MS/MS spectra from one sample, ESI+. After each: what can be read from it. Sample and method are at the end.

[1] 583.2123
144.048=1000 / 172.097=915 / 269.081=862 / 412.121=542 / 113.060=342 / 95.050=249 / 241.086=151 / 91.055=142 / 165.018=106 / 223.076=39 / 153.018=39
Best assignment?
By mass alone: 113.060 C6H9O2+, 95.050 C6H7O+, 91.055 C7H7+. Tentative formulas, best first: C18H39N4O15S+, score 0.15. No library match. RT = 3.9 min

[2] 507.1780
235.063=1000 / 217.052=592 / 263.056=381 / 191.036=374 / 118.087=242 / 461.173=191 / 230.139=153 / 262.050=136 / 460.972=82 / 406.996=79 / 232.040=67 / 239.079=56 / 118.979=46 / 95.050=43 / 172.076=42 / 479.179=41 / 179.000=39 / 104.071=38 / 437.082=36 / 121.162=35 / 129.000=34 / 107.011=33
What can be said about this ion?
Neutral losses: CH2O2 to 461.173. By mass alone: 118.087 C5H12NO2+. Tentative formulas, best first: C24H31N2O8S+, score 0.12; C27H27N2O8+, score 0.11. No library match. RT = 3.9 min

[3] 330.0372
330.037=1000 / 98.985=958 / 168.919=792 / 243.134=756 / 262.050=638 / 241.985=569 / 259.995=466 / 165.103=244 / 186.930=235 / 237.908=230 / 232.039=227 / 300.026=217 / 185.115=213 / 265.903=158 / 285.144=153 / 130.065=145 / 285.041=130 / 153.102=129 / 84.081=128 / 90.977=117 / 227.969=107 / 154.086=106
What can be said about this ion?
Neutral losses: CH2O to 300.026. By mass alone: 130.065 C9H8N+, 84.081 C5H10N+. Possible markers: 130.065 (indole methylene). No formula scored well. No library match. RT = 3.9 min

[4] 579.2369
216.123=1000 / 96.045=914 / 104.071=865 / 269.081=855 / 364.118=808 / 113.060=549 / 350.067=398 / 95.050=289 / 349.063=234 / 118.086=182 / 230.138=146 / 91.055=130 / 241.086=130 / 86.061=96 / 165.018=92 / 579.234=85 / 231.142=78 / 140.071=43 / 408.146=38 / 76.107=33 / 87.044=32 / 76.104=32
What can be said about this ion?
By mass alone: 118.086 C5H12NO2+, 113.060 C6H9O2+, 104.071 C4H10NO2+, 96.045 C5H6NO+, 95.050 C6H7O+, 91.055 C7H7+, 86.061 C4H8NO+. No formula scored well. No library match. RT = 3.9 min

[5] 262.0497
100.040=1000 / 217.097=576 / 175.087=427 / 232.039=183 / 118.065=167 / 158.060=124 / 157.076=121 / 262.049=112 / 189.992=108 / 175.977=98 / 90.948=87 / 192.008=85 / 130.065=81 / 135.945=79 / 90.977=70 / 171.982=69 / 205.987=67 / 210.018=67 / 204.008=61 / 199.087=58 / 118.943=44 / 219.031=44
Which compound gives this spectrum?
Neutral losses: CH2O to 232.039. By mass alone: 157.076 C10H9N2+, 118.065 C8H8N+, 100.040 C4H6NO2+. No formula scored well. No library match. RT = 3.9 min

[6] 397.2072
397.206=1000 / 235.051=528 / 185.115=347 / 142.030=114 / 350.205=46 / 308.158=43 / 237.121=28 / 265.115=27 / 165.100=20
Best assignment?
The ion is C16H30N4NaO6+. Another ion of the same compound would help confirm this. RT = 3.9 min

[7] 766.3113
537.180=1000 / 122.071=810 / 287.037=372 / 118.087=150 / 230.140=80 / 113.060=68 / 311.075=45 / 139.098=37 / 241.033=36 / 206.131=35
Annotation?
By mass alone: 118.087 C5H12NO2+, 113.060 C6H9O2+. No formula scored well. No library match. RT = 3.9 min

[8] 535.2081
172.097=1000 "C8H14NO3+" / 269.081=786 "C16H13O4+" / 96.045=773 "C5H6NO+" / 364.118=622 "C21H18NO5+" / 113.060=283 "C6H9O2+" / 95.050=269 "C6H7O+" / 91.055=109 "C7H7+" / 481.379=108 / 241.086=100 "C15H13O3+" / 145.134=90 "C7H17N2O+" / 165.018=85 "C8H5O4+" / 535.205=77 "C29H31N2O8+ precursor" / 94.029=32
Annotation?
Ion C29H31N2O8+, likely [M+H]+ of C29H30N2O8; structure open. (p = 0.74). RT = 3.9 min

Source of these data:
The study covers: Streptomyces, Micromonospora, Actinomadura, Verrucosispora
MS platform: Q Exactive
This injection: method: Q Exactive, C18, positive mode; strain: PTE-028; material: bacterial culture crude extract; medium: medium A1; extract: ethyl acetate; time: 7 days
Project: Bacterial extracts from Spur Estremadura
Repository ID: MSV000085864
